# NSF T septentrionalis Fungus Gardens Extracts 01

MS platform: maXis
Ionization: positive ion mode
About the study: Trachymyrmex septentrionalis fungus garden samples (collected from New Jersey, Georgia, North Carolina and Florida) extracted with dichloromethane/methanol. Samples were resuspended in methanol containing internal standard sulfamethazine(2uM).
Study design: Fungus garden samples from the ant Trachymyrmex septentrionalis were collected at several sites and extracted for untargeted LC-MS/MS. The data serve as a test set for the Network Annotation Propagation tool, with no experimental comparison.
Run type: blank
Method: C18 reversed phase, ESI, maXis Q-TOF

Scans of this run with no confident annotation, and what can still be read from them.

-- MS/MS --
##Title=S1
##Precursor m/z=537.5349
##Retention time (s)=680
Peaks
1) 282.280,1.00 "C18H36NO+"
2) 281.298,0.25
3) 283.285,0.23
4) 299.306,0.18 "C18H39N2O+"
5) 300.310,0.04
6) 310.320,0.02
7) 299.065,0.02
8) 284.296,0.02
-> [M+H]+ of C34H68N2O2; a weak lead is N-[2-(hexadecanoylamino)ethyl]hexadecanamide, CCCCCCCCCCCCCCCC(=O)NCCNC(=O)CCCCCCCCCCCCCCC or something close to it. A better scan would help confirm this. Estimated probability 0.70.
Possible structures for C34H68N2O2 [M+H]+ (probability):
  N-[2-(hexadecanoylamino)ethyl]hexadecanamide, CCCCCCCCCCCCCCCC(=O)NCCNC(=O)CCCCCCCCCCCCCCC 0.70
  something else 0.30

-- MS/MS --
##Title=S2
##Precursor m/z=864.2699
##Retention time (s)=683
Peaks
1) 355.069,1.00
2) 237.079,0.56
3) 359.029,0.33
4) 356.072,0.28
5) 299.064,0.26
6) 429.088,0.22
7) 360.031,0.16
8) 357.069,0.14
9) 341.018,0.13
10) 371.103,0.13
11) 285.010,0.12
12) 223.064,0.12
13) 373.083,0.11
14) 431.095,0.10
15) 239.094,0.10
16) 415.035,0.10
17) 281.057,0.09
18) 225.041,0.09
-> Reads as siloxane background ion. Estimated probability 0.95.

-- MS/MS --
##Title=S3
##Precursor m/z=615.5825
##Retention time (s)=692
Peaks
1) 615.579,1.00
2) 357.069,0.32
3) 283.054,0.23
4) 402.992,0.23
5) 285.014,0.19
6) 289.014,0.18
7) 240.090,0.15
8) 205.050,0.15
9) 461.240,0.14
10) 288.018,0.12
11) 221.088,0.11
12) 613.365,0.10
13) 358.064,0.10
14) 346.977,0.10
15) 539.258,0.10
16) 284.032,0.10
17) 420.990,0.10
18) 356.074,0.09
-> Tentative composition C38H76N2NaO2+. Another ion of the same compound would help confirm this.

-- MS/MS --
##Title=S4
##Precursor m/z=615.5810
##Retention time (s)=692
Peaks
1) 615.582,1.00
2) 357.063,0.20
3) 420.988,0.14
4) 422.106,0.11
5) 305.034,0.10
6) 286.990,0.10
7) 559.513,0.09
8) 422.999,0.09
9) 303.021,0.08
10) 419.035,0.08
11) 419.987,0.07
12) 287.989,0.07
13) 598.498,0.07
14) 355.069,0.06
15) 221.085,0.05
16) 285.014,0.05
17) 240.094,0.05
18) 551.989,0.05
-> Tentative composition C38H76N2NaO2+. Another ion of the same compound would help confirm this.

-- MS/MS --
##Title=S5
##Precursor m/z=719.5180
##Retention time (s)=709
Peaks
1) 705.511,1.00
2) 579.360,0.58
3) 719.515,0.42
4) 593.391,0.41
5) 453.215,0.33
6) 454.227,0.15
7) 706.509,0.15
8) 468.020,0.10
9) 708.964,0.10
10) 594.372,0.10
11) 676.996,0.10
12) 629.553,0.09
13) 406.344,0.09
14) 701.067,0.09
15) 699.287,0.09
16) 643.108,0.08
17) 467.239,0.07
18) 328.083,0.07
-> Tentative composition C39H76O9P+. A better scan would help confirm this.

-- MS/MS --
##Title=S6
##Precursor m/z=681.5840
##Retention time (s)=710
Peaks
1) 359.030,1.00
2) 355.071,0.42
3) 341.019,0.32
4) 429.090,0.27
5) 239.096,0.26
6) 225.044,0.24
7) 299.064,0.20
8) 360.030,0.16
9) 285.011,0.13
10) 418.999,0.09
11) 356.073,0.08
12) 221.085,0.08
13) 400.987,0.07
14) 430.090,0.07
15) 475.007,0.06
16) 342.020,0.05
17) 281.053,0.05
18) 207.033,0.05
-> Reads as siloxane background ion. Estimated probability 0.95.

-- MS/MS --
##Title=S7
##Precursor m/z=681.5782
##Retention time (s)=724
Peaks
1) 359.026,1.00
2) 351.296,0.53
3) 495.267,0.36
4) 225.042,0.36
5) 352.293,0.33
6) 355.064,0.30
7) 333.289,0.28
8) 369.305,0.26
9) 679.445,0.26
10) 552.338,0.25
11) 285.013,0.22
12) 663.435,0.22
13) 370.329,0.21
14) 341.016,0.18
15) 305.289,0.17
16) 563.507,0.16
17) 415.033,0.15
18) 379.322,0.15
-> Tentative composition C40H77N2O6+. A better scan would help confirm this. Some main peaks are unassigned, so the spectrum may be mixed.

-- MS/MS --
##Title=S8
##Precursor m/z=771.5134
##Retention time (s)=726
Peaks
1) 195.003,1.00 "C3H9NaO6P+"
2) 771.517,0.22 "precursor"
3) 769.491,0.18
4) 577.526,0.17
5) 487.240,0.15
6) 217.105,0.14 "C8H18NaO5+"
7) 515.276,0.14 "C24H45NaO8P+"
8) 477.841,0.14
9) 301.136,0.13
10) 322.986,0.12
11) 496.346,0.12
12) 294.179,0.11
13) 518.406,0.11
14) 233.171,0.11
15) 226.944,0.11
16) 389.254,0.10 "C20H37O7+"
17) 618.522,0.10 "C39H70O5+•"
18) 367.323,0.10
-> Ion C40H77NaO10P+, likely [M+Na]+ of C40H77O10P; structure open. Likely class: Glycerophospholipids. Estimated probability 0.75.
